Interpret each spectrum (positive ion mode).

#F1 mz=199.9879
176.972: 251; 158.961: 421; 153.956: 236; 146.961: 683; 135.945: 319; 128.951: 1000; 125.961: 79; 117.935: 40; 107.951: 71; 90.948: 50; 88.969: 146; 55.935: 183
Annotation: Likely inorganic or metal-containing ion. RT 115 s.

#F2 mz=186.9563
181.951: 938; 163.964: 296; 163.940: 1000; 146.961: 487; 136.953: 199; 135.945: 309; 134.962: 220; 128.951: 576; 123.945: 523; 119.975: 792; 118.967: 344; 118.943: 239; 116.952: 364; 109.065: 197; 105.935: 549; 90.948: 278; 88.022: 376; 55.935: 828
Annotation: Likely inorganic or metal-containing ion. RT 115 s.

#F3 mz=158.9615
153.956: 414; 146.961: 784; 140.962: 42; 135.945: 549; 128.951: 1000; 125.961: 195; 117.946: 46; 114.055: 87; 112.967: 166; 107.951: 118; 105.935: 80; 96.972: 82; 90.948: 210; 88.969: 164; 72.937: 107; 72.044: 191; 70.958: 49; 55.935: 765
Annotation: Likely inorganic or metal-containing ion. RT 116 s.

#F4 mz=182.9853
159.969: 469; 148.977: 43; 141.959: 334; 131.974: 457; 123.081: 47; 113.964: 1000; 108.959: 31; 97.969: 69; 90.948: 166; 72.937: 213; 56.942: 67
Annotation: Likely inorganic or metal-containing ion. RT 118 s.

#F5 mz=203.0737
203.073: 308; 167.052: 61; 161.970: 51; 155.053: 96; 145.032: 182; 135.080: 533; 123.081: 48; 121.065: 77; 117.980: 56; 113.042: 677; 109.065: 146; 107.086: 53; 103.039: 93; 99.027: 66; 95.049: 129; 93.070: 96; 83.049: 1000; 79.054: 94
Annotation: Tentative formulas, best first: C9H15O3S+ 0.81. Assuming C9H15O3S+: assigned ions: 167.052 C9H11OS+, 155.053 C8H11OS+, 145.032 C6H9O2S+, 135.080 C9H11O+, 123.081 C8H11O+, 121.065 C8H9O+, 113.042 C6H9S+, 109.065 C7H9O+, 107.086 C8H11+, 103.039 C4H7O3+, 99.027 C5H7S+, 95.049 C6H7O+, 93.070 C7H9+, 83.049 C5H7O+, 79.054 C6H7+. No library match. RT 119 s.

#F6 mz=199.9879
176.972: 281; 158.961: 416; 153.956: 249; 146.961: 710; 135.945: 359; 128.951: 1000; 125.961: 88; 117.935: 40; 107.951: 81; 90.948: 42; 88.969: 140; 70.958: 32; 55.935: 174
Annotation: Likely inorganic or metal-containing ion. RT 120 s.

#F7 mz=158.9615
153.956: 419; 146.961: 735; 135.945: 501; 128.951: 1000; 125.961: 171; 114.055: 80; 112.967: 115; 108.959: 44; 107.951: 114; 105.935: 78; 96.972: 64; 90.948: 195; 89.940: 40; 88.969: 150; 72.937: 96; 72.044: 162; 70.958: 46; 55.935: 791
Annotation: Likely inorganic or metal-containing ion. RT 122 s.

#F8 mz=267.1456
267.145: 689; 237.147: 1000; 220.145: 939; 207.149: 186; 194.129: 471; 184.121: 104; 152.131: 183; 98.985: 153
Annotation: Tentative formulas, best first: C12H19N4O3+ 0.48. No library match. RT 123 s.

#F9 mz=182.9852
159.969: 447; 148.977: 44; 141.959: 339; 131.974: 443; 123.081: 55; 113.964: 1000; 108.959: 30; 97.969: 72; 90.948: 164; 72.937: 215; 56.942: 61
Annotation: Likely inorganic or metal-containing ion. RT 123 s.

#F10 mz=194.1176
194.117: 1000 C11H16NO2+ (precursor); 135.044: 400 C8H7O2+ (loss of C3H9N); 108.962: 13; 107.049: 18 C7H7O+ (loss of C4H9NO); 58.065: 134 C3H8N+
Annotation: Tentatively (4-carboxyphenyl)methyl-trimethylazanium, C[N+](C)(C)Cc1ccc(C(=O)O)cc1 or a related isomer (C11H16NO2, [M]+). RT 125 s.
Ranked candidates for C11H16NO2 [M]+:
(4-carboxyphenyl)methyl-trimethylazanium, C[N+](C)(C)Cc1ccc(C(=O)O)cc1 (0.35)
(3-carboxyphenyl)methyl-trimethylazanium, C[N+](C)(C)Cc1cccc(C(=O)O)c1 (0.06)
none of these (0.59)

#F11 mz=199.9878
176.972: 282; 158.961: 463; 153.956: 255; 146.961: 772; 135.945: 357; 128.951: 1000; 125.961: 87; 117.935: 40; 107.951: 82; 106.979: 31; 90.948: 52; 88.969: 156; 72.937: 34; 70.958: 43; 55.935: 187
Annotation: Likely inorganic or metal-containing ion. RT 126 s.

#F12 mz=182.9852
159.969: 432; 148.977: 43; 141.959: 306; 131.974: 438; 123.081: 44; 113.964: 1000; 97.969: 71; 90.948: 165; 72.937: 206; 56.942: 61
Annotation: Likely inorganic or metal-containing ion. RT 129 s.

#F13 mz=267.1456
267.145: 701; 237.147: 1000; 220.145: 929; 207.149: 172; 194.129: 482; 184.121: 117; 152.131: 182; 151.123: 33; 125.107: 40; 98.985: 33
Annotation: Best ion formula, uncertain: C11H23O7+. This scan alone may not settle the call. Much of the strong signal is not assigned to this ion. RT 129 s.

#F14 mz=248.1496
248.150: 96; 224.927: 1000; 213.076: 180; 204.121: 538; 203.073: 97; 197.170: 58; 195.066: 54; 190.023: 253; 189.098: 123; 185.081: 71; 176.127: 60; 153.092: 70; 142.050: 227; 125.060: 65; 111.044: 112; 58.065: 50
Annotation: Ion formula C11H22NO5+; adduct and structure open. This scan alone may not settle the call. RT 130 s.

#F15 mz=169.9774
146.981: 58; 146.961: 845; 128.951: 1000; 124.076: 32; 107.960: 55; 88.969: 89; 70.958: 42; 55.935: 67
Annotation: Likely inorganic or metal-containing ion. RT 131 s.

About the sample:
Study organism: Cyanobacteria
MS platform: Q Exactive
Study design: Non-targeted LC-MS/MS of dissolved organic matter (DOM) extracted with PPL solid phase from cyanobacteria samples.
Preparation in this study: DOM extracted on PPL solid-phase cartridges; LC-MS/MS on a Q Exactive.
Material: dissolved organic matter PPL extract
Extract: PPL solid phase extraction
Data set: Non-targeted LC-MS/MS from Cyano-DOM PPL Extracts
